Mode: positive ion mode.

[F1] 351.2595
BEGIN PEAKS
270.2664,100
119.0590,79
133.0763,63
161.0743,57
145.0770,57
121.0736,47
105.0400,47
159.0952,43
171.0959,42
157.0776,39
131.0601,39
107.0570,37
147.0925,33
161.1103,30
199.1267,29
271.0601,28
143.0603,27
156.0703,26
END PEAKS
Low-mass fragments fit 143.0603 C9H7N2+, 133.0763 C8H9N2+, 131.0601 C8H7N2+. Formula: undetermined. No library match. It comes off at 352 s.

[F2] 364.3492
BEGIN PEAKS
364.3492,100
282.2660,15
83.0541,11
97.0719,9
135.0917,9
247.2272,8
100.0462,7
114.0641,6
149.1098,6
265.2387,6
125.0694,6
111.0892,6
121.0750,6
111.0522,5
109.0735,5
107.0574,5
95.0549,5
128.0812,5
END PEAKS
Low-mass fragments fit 135.0917 C8H11N2+, 128.0812 C5H10N3O+. Formula: undetermined. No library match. It comes off at 349 s.

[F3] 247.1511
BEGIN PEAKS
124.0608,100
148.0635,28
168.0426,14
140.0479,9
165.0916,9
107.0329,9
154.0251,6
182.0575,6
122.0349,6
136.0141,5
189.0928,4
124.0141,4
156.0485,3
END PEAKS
Formula: undetermined. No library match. It comes off at 348 s.

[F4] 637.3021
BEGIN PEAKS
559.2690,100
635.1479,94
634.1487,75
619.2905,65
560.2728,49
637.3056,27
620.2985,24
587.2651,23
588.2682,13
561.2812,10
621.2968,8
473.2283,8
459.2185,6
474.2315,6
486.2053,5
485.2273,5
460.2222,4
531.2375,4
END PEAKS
Tentative composition C37H41N4O6+. It comes off at 335 s.

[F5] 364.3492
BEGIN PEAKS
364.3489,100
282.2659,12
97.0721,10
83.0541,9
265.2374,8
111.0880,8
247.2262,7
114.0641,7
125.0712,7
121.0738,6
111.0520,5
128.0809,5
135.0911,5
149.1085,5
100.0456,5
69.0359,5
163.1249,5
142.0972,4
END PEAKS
Low-mass fragments fit 142.0972 C6H12N3O+, 135.0911 C8H11N2+, 125.0712 C6H9N2O+. Formula: undetermined. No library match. It comes off at 345 s.

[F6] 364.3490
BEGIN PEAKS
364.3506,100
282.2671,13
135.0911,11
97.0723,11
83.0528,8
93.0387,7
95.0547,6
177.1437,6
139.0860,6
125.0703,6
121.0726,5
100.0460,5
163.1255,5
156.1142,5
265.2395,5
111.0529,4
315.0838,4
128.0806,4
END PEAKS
Low-mass fragments fit 135.0911 C8H11N2+. Formula: undetermined. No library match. It comes off at 343 s.

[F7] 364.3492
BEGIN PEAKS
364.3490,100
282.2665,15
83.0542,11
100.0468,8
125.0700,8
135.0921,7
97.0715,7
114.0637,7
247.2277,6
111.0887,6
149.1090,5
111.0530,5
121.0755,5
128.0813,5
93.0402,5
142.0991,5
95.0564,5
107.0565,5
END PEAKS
Low-mass fragments fit 135.0921 C8H11N2+, 128.0813 C5H10N3O+, 121.0755 C7H9N2+. Formula: undetermined. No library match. It comes off at 346 s.

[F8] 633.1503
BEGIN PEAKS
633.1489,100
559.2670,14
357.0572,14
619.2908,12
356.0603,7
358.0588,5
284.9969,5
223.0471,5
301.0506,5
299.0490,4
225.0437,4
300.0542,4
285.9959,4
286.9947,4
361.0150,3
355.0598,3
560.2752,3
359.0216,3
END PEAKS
Formula: undetermined. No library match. It comes off at 335 s.

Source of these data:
Species named by the depositors: Moorena bouillonii
MS platform: impact HD
Run details: material: cyanobacterial biomass; latitude and longitude as deposited: 27.35 N, 33.91 E; extract: dichloromethane-methanol (2:1); setting: Red Sea
Data set: Moorena bouillonii extracts
Tags: Cyanobacterium, Moorena bouillonii
